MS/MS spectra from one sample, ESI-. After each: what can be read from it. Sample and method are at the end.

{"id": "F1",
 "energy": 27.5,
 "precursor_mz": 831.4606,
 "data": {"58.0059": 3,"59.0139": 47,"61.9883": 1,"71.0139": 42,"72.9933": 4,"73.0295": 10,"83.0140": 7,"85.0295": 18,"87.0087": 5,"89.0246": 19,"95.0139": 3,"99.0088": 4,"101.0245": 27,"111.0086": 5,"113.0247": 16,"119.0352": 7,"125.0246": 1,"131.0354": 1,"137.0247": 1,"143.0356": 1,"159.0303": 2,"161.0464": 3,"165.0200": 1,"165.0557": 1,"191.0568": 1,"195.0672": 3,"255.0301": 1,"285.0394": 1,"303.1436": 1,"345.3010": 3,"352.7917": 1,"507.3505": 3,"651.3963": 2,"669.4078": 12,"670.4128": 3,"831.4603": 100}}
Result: Mass differences fit C6H10O5 to 669.4078. Low-mass fragments fit 161.0464 C6H9O5-, 119.0352 C4H7O4-, 113.0247 C5H5O3-, 111.0086 C5H3O3-, 101.0245 C4H5O3-, 99.0088 C4H3O3-, 95.0139 C5H3O2-, 89.0246 C3H5O3-, 87.0087 C3H3O3-, 85.0295 C4H5O2-, 83.0140 C4H3O2-, 73.0295 C3H5O2-, 72.9933 C2HO3-, 71.0139 C3H3O2-, 59.0139 C2H3O2-.

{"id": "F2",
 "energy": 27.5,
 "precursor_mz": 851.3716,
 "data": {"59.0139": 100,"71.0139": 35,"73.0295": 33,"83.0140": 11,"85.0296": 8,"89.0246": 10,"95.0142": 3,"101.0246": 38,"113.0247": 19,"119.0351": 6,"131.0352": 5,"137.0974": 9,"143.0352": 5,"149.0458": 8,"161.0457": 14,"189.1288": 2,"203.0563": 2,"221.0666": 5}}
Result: Tentative composition C42H59O18-.
Fragment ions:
  m/z 221.0666 C8H13O7-
  m/z 161.0457 C6H9O5-
  m/z 149.0458 C5H9O5-
  m/z 143.0352 C6H7O4-
  m/z 137.0974 C9H13O-
  m/z 131.0352 C5H7O4-
  m/z 119.0351 C4H7O4-
  m/z 113.0247 C5H5O3-
  m/z 101.0246 C4H5O3-
  m/z 89.0246 C3H5O3-
  m/z 85.0296 C4H5O2-
  m/z 83.0140 C4H3O2-
  m/z 73.0295 C3H5O2-
  m/z 71.0139 C3H3O2-
  m/z 59.0139 C2H3O2-

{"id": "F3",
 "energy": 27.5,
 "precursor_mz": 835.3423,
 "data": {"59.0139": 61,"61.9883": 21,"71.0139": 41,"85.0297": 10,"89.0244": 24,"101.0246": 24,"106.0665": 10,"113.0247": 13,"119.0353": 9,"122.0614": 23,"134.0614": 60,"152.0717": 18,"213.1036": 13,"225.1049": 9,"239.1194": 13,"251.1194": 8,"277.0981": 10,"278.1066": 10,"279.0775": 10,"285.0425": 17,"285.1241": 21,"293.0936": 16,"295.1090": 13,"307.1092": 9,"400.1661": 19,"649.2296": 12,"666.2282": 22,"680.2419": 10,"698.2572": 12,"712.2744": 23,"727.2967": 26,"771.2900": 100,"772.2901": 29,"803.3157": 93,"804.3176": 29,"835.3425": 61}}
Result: Tentative composition C42H51N4O14-.
Fragment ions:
  m/z 835.3425 C42H51N4O14- (precursor)
  m/z 803.3157 C41H47N4O13- loss of CH4O
  m/z 771.2900 C40H43N4O12- loss of C2H8O2
  m/z 712.2744 C35H42N3O13-
  m/z 698.2572 C34H40N3O13-
  m/z 649.2296 C35H37O12-
  m/z 400.1661 C21H24N2O6-•
  m/z 307.1092 C18H15N2O3-
  m/z 295.1090 C17H15N2O3-
  m/z 293.0936 C17H13N2O3-
  m/z 279.0775 C16H11N2O3-
  m/z 277.0981 C17H13N2O2-
  m/z 251.1194 C16H15N2O-
  m/z 239.1194 C15H15N2O-
  m/z 225.1049 C14H13N2O-
  m/z 213.1036 C13H13N2O-
  m/z 152.0717 C8H10NO2-
  m/z 134.0614 C8H8NO-
  m/z 122.0614 C7H8NO-
  m/z 119.0353 C4H7O4-
  m/z 113.0247 C5H5O3-
  m/z 106.0665 C7H8N-
  m/z 101.0246 C4H5O3-
  m/z 89.0244 C3H5O3-
  m/z 85.0297 C4H5O2-
  m/z 71.0139 C3H3O2-
  m/z 59.0139 C2H3O2-

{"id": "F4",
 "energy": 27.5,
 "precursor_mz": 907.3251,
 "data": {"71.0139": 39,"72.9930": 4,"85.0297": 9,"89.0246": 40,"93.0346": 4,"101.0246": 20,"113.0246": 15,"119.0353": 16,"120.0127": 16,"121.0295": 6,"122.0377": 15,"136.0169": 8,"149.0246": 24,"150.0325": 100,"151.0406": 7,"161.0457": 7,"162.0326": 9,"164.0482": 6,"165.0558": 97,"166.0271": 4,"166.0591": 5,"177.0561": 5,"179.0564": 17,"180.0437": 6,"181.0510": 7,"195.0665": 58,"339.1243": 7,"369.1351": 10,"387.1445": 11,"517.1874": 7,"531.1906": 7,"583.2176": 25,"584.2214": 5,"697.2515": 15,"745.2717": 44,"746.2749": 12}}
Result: Tentatively COc1cc(C(O)C(CO)Oc2c(OC)cc(C3OCC4C(c5ccc(OC6OC(CO)C(O)C(O)C6O)c(OC)c5)OCC34)cc2OC)ccc1OC1OC(CO)C(O)C(O)C1O or a related isomer (C43H56O21, [M-H]-).
Fragment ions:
  m/z 745.2717 C37H45O16-
  m/z 697.2515 C36H41O14-
  m/z 517.1874 C30H29O8-
  m/z 369.1351 C21H21O6-
  m/z 339.1243 C20H19O5-
  m/z 195.0665 C10H11O4-
  m/z 181.0510 C9H9O4-
  m/z 179.0564 C6H11O6-
  m/z 177.0561 C10H9O3-
  m/z 165.0558 C9H9O3-
  m/z 161.0457 C6H9O5-
  m/z 151.0406 C8H7O3-
  m/z 150.0325 C8H6O3-•
  m/z 149.0246 C8H5O3-
  m/z 122.0377 C7H6O2-•
  m/z 121.0295 C7H5O2-
  m/z 119.0353 C4H7O4-
  m/z 113.0246 C5H5O3-
  m/z 101.0246 C4H5O3-
  m/z 89.0246 C3H5O3-
  m/z 85.0297 C4H5O2-
  m/z 72.9930 C2HO3-
  m/z 71.0139 C3H3O2-
Candidates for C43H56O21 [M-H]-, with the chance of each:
  COc1cc(C(O)C(CO)Oc2c(OC)cc(C3OCC4C(c5ccc(OC6OC(CO)C(O)C(O)C6O)c(OC)c5)OCC34)cc2OC)ccc1OC1OC(CO)C(O)C(O)C1O, p=0.19
  COc1cc(C2OCC3C(c4cc(OC)c(O)c(C(CO)C(O)c5cc(OC)c(OC6OC(CO)C(O)C(O)C6O)c(OC)c5)c4)OCC23)ccc1OC1OC(CO)C(O)C(O)C1O, p=0.09
  none of these, p=0.72

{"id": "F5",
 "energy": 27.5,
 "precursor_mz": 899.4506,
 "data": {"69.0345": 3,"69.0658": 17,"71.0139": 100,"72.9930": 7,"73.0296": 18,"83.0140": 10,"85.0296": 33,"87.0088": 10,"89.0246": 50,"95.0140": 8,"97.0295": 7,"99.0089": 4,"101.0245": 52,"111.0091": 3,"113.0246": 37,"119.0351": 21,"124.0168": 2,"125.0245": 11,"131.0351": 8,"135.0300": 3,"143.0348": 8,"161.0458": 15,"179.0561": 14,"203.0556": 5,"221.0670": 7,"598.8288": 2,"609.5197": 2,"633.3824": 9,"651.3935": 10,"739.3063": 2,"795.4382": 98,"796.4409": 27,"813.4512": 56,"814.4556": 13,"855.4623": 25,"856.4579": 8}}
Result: Likely formula C41H72O21 ([M-H]-, ion C41H71O21-).
Fragment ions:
  m/z 855.4623 C40H71O19- loss of CO2
  m/z 813.4512 C38H69O18- loss of C3H2O3
  m/z 795.4382 C38H67O17-
  m/z 221.0670 C8H13O7-
  m/z 203.0556 C8H11O6-
  m/z 179.0561 C6H11O6-
  m/z 161.0458 C6H9O5-
  m/z 143.0348 C6H7O4-
  m/z 131.0351 C5H7O4-
  m/z 125.0245 C6H5O3-
  m/z 119.0351 C4H7O4-
  m/z 113.0246 C5H5O3-
  m/z 101.0245 C4H5O3-
  m/z 99.0089 C4H3O3-
  m/z 97.0295 C5H5O2-
  m/z 95.0140 C5H3O2-
  m/z 89.0246 C3H5O3-
  m/z 87.0088 C3H3O3-
  m/z 85.0296 C4H5O2-
  m/z 83.0140 C4H3O2-
  m/z 73.0296 C3H5O2-
  m/z 72.9930 C2HO3-
  m/z 71.0139 C3H3O2-

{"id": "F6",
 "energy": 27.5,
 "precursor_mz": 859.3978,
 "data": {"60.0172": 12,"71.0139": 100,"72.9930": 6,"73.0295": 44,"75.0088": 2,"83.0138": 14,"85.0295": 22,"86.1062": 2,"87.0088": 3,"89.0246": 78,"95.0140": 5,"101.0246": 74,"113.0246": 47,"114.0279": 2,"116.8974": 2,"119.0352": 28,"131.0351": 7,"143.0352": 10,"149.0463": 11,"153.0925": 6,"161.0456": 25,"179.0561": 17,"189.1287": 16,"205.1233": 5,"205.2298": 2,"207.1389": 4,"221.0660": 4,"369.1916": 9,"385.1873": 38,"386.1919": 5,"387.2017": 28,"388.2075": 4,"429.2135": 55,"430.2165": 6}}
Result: Low-mass fragments fit 153.0925 C9H13O2-, 149.0463 C5H9O5-, 143.0352 C6H7O4-, 131.0351 C5H7O4-, 119.0352 C4H7O4-, 113.0246 C5H5O3-, 101.0246 C4H5O3-, 89.0246 C3H5O3-, 85.0295 C4H5O2-, 83.0138 C4H3O2-, 73.0295 C3H5O2-, 72.9930 C2HO3-, 71.0139 C3H3O2-.

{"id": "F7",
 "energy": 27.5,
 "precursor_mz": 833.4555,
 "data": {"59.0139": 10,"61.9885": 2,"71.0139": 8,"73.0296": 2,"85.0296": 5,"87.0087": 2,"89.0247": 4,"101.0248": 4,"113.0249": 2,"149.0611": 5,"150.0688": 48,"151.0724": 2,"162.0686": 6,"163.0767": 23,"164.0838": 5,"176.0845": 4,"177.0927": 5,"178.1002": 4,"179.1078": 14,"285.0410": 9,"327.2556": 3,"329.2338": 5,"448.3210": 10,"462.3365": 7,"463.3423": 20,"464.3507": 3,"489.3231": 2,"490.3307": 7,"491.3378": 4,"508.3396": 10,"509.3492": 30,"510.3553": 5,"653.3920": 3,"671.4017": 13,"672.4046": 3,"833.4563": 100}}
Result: Mass differences fit C12H20O10 to 509.3492. Low-mass fragments fit 101.0248 C4H5O3-, 89.0247 C3H5O3-, 85.0296 C4H5O2-, 71.0139 C3H3O2-, 59.0139 C2H3O2-.

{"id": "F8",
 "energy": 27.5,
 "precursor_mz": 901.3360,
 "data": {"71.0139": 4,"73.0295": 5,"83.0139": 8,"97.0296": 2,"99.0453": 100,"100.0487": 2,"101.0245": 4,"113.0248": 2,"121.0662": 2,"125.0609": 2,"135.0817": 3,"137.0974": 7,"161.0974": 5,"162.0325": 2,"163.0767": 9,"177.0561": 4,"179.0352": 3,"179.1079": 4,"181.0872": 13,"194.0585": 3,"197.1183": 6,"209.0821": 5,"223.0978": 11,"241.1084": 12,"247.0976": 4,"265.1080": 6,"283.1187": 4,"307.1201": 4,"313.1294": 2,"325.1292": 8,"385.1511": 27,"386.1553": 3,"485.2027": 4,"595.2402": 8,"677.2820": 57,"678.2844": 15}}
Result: Tentative composition C41H57O22-.
Fragment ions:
  m/z 677.2820 C34H45O14-
  m/z 595.2402 C29H39O13-
  m/z 385.1511 C18H25O9-
  m/z 325.1292 C16H21O7-
  m/z 283.1187 C14H19O6-
  m/z 265.1080 C14H17O5-
  m/z 241.1084 C12H17O5-
  m/z 223.0978 C12H15O4-
  m/z 209.0821 C11H13O4-
  m/z 197.1183 C11H17O3-
  m/z 181.0872 C10H13O3-
  m/z 179.1079 C11H15O2-
  m/z 163.0767 C10H11O2-
  m/z 161.0974 C11H13O-
  m/z 137.0974 C9H13O-
  m/z 101.0245 C4H5O3-
  m/z 99.0453 C5H7O2-
  m/z 83.0139 C4H3O2-
  m/z 73.0295 C3H5O2-
  m/z 71.0139 C3H3O2-

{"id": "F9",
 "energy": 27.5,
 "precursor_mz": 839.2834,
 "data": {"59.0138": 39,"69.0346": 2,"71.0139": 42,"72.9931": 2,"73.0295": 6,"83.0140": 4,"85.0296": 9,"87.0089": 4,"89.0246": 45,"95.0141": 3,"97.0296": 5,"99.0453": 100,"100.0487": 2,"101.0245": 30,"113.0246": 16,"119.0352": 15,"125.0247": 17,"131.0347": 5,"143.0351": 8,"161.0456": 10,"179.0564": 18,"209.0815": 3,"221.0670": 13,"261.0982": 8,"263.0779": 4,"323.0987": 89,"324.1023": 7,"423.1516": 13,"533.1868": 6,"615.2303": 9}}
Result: Tentative composition C35H51O23-.
Fragment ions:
  m/z 615.2303 C28H39O15-
  m/z 423.1516 C17H27O12-
  m/z 323.0987 C12H19O10-
  m/z 261.0982 C11H17O7-
  m/z 221.0670 C8H13O7-
  m/z 179.0564 C6H11O6-
  m/z 161.0456 C6H9O5-
  m/z 143.0351 C6H7O4-
  m/z 131.0347 C5H7O4-
  m/z 125.0247 C6H5O3-
  m/z 119.0352 C4H7O4-
  m/z 113.0246 C5H5O3-
  m/z 101.0245 C4H5O3-
  m/z 99.0453 C5H7O2-
  m/z 97.0296 C5H5O2-
  m/z 89.0246 C3H5O3-
  m/z 87.0089 C3H3O3-
  m/z 85.0296 C4H5O2-
  m/z 73.0295 C3H5O2-
  m/z 71.0139 C3H3O2-
  m/z 59.0138 C2H3O2-

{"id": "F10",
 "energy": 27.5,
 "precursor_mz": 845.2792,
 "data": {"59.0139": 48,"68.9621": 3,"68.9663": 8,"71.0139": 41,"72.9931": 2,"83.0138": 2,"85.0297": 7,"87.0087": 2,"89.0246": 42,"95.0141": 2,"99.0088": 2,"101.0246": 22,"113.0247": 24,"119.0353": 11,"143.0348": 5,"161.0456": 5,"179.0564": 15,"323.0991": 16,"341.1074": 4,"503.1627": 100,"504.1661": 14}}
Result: Low-mass fragments fit 119.0353 C4H7O4-, 113.0247 C5H5O3-, 101.0246 C4H5O3-, 89.0246 C3H5O3-, 85.0297 C4H5O2-, 71.0139 C3H3O2-, 59.0139 C2H3O2-.

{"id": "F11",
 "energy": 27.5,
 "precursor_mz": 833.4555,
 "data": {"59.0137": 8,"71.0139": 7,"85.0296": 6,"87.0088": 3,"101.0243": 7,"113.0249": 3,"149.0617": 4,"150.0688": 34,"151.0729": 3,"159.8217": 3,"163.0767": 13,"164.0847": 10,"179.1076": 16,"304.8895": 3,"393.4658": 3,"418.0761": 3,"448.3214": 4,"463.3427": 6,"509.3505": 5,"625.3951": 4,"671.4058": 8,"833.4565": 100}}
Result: Mass differences fit C6H10O5 to 671.4058, C12H20O10 to 509.3505. Low-mass fragments fit 113.0249 C5H5O3-, 101.0243 C4H5O3-, 87.0088 C3H3O3-, 85.0296 C4H5O2-, 71.0139 C3H3O2-, 59.0137 C2H3O2-.

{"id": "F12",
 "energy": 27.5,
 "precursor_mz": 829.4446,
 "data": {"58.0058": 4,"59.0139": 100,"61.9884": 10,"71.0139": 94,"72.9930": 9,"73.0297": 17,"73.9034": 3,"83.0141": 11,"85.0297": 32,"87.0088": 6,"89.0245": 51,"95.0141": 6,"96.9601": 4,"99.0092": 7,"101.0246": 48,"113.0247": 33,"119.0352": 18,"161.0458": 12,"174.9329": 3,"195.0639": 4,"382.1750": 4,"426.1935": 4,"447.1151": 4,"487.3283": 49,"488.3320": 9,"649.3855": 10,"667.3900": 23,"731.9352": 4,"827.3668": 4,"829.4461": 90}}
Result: Tentative composition C38H69O19-.
Fragment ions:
  m/z 829.4461 C38H69O19- (precursor)
  m/z 487.3283 C26H47O8-
  m/z 161.0458 C6H9O5-
  m/z 119.0352 C4H7O4-
  m/z 113.0247 C5H5O3-
  m/z 101.0246 C4H5O3-
  m/z 99.0092 C4H3O3-
  m/z 95.0141 C5H3O2-
  m/z 89.0245 C3H5O3-
  m/z 87.0088 C3H3O3-
  m/z 85.0297 C4H5O2-
  m/z 83.0141 C4H3O2-
  m/z 73.0297 C3H5O2-
  m/z 72.9930 C2HO3-
  m/z 71.0139 C3H3O2-
  m/z 59.0139 C2H3O2-

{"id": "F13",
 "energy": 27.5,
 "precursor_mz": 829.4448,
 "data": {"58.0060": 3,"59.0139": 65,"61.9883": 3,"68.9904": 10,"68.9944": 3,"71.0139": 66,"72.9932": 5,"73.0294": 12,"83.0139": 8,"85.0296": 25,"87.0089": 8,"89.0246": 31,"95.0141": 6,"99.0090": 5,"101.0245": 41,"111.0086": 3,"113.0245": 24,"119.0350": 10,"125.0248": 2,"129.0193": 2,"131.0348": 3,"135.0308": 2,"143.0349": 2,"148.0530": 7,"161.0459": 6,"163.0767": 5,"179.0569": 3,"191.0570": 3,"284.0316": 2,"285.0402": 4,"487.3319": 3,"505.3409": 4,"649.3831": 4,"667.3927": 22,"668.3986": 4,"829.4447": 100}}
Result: Likely formula C38H70O19 ([M-H]-, ion C38H69O19-).
Fragment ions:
  m/z 829.4447 C38H69O19- (precursor)
  m/z 667.3927 C32H59O14-
  m/z 649.3831 C32H57O13-
  m/z 505.3409 C26H49O9-
  m/z 191.0570 C7H11O6-
  m/z 179.0569 C6H11O6-
  m/z 163.0767 C10H11O2-
  m/z 161.0459 C6H9O5-
  m/z 131.0348 C5H7O4-
  m/z 119.0350 C4H7O4-
  m/z 113.0245 C5H5O3-
  m/z 111.0086 C5H3O3-
  m/z 101.0245 C4H5O3-
  m/z 99.0090 C4H3O3-
  m/z 95.0141 C5H3O2-
  m/z 89.0246 C3H5O3-
  m/z 87.0089 C3H3O3-
  m/z 85.0296 C4H5O2-
  m/z 83.0139 C4H3O2-
  m/z 73.0294 C3H5O2-
  m/z 72.9932 C2HO3-
  m/z 71.0139 C3H3O2-
  m/z 59.0139 C2H3O2-

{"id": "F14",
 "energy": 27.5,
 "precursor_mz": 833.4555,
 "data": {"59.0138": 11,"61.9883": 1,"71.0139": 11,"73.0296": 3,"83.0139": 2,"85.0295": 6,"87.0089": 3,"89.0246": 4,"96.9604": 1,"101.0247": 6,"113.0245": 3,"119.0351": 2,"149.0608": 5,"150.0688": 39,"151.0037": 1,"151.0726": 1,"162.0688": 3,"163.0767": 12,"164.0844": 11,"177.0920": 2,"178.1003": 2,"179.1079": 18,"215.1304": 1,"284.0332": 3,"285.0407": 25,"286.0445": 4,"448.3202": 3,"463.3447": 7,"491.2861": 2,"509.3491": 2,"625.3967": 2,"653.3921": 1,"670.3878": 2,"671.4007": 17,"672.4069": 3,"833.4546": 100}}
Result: Low-mass fragments fit 113.0245 C5H5O3-, 101.0247 C4H5O3-, 89.0246 C3H5O3-, 87.0089 C3H3O3-, 85.0295 C4H5O2-, 73.0296 C3H5O2-, 71.0139 C3H3O2-, 59.0138 C2H3O2-.

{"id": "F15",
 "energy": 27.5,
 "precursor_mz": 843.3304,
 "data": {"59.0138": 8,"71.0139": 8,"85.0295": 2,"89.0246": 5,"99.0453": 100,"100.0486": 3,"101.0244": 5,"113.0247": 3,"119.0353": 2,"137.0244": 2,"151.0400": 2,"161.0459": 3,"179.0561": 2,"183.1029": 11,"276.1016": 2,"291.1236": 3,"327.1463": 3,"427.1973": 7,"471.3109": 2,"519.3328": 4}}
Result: Tentative composition C39H55O20-.
Fragment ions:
  m/z 427.1973 C21H31O9-
  m/z 183.1029 C10H15O3-
  m/z 101.0244 C4H5O3-
  m/z 99.0453 C5H7O2-
  m/z 89.0246 C3H5O3-
  m/z 71.0139 C3H3O2-
  m/z 59.0138 C2H3O2-

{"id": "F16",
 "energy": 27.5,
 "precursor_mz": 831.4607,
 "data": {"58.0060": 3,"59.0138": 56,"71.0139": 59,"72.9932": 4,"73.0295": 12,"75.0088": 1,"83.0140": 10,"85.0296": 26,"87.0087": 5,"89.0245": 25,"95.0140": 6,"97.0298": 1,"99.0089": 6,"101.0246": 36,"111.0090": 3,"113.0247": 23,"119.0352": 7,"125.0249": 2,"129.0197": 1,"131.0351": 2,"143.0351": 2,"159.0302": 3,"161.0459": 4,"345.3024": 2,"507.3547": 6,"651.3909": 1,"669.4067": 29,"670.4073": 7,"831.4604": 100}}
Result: Low-mass fragments fit 161.0459 C6H9O5-, 119.0352 C4H7O4-, 113.0247 C5H5O3-, 111.0090 C5H3O3-, 101.0246 C4H5O3-, 99.0089 C4H3O3-, 95.0140 C5H3O2-, 89.0245 C3H5O3-, 87.0087 C3H3O3-, 85.0296 C4H5O2-, 83.0140 C4H3O2-, 73.0295 C3H5O2-, 72.9932 C2HO3-, 71.0139 C3H3O2-, 59.0138 C2H3O2-.

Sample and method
Organism listed for the study: Platycodon grandiflorus
MS platform: Q Exactive
Project: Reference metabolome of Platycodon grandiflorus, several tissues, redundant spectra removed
